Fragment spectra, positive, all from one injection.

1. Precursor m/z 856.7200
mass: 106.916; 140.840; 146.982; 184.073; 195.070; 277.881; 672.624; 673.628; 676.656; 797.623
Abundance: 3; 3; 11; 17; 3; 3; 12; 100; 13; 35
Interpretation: Best ion formula, uncertain: C49H99N3O6P+. Another ion of the same compound would help confirm this. Eluted at 62.8 min.
Peak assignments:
  m/z 184.073 C5H15NO4P+

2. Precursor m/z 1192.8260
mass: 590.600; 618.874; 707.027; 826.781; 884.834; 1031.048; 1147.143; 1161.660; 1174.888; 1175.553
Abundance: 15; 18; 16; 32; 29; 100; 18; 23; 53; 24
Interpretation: Best ion formula, uncertain: C60H110N11O13+. Eluted at 62.5 min.

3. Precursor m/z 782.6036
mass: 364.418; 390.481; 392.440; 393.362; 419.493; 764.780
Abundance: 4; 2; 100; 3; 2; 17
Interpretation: Best ion formula, uncertain: C45H85NO7P+. A better scan would help confirm this. Eluted at 62.7 min.

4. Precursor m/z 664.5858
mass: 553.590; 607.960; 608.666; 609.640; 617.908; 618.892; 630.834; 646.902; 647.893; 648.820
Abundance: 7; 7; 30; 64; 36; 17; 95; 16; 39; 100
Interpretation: Reads as inorganic or metal-containing ion. Eluted at 62.6 min.

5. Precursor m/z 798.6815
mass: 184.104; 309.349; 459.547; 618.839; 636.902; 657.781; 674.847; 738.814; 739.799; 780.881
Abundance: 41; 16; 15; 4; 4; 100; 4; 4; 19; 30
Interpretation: Best ion formula, uncertain: C47H92NO8+. Another ion of the same compound would help confirm this. Much of the strong signal is not assigned to this ion. Eluted at 63.0 min.

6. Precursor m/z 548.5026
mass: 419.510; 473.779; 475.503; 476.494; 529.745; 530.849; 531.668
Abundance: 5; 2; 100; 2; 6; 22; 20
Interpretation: Reads as inorganic or metal-containing ion. Eluted at 62.7 min.

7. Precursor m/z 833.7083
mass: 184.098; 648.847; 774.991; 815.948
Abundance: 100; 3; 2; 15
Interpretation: The ion is C47H98N2O7P+. A better scan would help confirm this. Eluted at 62.6 min.

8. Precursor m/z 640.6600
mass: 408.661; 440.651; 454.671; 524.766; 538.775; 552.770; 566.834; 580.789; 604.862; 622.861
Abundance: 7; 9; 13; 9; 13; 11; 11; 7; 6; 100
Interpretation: Reads as inorganic or metal-containing ion. Eluted at 63.0 min.

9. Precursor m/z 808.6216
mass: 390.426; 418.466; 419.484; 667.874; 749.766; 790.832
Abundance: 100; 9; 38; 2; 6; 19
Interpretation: Best ion formula, uncertain: C47H87NO7P+. A better scan would help confirm this. Much of the strong signal is not assigned to this ion. Eluted at 62.4 min.

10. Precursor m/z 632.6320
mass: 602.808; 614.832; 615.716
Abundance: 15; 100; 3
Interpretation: The ion is C42H82NO2+. A better scan would help confirm this. Much of the strong signal is not assigned to this ion. Eluted at 62.2 min.

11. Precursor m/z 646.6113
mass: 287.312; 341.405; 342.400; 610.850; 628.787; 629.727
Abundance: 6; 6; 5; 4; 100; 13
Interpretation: The ion is C42H80NO3+. A better scan would help confirm this. Much of the strong signal is not assigned to this ion. Eluted at 62.7 min.

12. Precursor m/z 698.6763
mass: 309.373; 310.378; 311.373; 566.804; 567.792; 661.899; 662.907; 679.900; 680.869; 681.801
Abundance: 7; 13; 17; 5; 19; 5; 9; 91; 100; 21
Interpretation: Reads as inorganic or metal-containing ion. Eluted at 63.2 min.

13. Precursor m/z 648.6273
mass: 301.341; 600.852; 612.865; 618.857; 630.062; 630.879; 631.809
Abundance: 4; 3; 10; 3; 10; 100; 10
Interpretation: Reads as inorganic or metal-containing ion. Eluted at 63.1 min.

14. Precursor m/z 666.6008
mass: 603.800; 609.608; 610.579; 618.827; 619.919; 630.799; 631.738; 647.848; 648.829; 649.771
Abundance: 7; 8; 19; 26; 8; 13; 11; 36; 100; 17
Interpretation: Reads as inorganic or metal-containing ion. Eluted at 62.4 min.

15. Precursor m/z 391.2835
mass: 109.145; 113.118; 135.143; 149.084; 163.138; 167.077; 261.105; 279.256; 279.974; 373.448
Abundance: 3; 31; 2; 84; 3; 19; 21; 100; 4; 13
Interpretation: Best ion formula, uncertain: C24H39O4+. A better scan would help confirm this. Much of the strong signal is not assigned to this ion. Eluted at 62.5 min.

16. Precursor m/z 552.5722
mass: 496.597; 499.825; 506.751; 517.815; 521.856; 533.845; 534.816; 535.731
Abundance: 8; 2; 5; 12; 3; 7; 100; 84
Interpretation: Best ion formula, uncertain: C36H74NO2+. A better scan would help confirm this. Eluted at 63.0 min.

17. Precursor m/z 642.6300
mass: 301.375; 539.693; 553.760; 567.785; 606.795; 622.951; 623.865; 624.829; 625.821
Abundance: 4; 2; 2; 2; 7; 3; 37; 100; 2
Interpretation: Best ion formula, uncertain: C40H82NO4+. What was isolated is the M+2 isotope of that ion. Eluted at 63.2 min.

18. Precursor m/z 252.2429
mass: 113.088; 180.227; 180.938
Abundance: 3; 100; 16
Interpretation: The ion is C15H30N3+. A better scan would help confirm this. Much of the strong signal is not assigned to this ion. Eluted at 62.8 min.

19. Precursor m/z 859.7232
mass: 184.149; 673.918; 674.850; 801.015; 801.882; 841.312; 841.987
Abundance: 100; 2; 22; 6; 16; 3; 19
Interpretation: Best ion formula, uncertain: C49H100N2O7P+. A better scan would help confirm this. Much of the strong signal is not assigned to this ion. Eluted at 62.4 min.

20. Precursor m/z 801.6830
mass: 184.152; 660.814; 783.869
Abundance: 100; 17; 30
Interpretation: Best ion formula, uncertain: C46H94N2O6P+. Much of the strong signal is not assigned to this ion. Eluted at 63.2 min.

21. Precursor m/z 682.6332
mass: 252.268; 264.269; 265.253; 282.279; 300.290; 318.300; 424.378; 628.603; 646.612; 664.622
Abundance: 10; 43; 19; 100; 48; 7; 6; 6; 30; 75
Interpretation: Tentatively the lipid Cer 42:1;O4 (C42H83NO5, [M+H]+). Eluted at 62.2 min.
Peak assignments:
  m/z 252.268 C17H34N+
  m/z 264.269 C18H34N+
  m/z 265.253 C18H33O+
  m/z 282.279 C18H36NO+
  m/z 300.290 C18H38NO2+
  m/z 318.300 C18H40NO3+
  m/z 424.378 C26H50NO3+
  m/z 628.603 C42H78NO2+ (loss of 3 H2O)
  m/z 646.612 C42H80NO3+ (loss of 2 H2O)
  m/z 664.622 C42H82NO4+ (loss of H2O)

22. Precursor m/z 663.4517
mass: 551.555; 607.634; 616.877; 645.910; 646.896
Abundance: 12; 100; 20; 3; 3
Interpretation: The ion is C42H64O4P+. A better scan would help confirm this. Much of the strong signal is not assigned to this ion. Eluted at 62.5 min.

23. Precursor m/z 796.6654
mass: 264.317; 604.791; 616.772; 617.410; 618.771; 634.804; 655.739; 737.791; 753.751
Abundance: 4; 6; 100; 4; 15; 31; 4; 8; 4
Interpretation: The ion is C47H90NO8+. A better scan would help confirm this. Much of the strong signal is not assigned to this ion. Eluted at 62.4 min.

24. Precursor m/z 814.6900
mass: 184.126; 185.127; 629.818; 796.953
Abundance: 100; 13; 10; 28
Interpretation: Best ion formula, uncertain: C51H92NO6+. Eluted at 62.2 min.

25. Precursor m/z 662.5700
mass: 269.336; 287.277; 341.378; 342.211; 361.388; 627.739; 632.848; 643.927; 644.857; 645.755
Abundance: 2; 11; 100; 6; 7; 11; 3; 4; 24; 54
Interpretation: C41H76NO5+; most likely C41H72O5 as [M+NH4]+. No structure assigned. A better scan would help confirm this. Eluted at 62.7 min.
Peak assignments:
  m/z 341.378 C23H49O+

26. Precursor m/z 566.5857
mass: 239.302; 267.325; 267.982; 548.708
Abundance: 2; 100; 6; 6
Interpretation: Best ion formula, uncertain: C37H76NO2+. A better scan would help confirm this. Much of the strong signal is not assigned to this ion. Eluted at 63.0 min.

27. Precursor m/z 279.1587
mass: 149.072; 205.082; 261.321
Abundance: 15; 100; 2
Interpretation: Best ion formula, uncertain: C16H23O4+. Much of the strong signal is not assigned to this ion. Eluted at 63.1 min.

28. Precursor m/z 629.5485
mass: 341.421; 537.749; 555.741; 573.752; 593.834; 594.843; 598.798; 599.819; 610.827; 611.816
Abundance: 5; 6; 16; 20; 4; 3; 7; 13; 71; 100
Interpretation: Reads as inorganic or metal-containing ion. Eluted at 62.6 min.

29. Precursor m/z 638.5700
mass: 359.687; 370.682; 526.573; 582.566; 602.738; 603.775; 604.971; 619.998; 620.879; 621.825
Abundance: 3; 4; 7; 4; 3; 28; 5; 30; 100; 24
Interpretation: The ion is C39H76NO5+. A better scan would help confirm this. Eluted at 63.0 min.

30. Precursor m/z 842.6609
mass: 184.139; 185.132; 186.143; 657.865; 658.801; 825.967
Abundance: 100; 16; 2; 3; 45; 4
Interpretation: Best ion formula, uncertain: C48H93NO8P+. A better scan would help confirm this. Eluted at 62.8 min.

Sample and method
Organism or sample type: Homo sapiens
Acquired on: LTQ Orbitrap Velos
Time: 0 h
Treatment: icMERS-CoV infection
Method: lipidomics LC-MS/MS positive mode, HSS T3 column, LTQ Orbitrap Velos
Material: primary human airway epithelial cells
Dataset: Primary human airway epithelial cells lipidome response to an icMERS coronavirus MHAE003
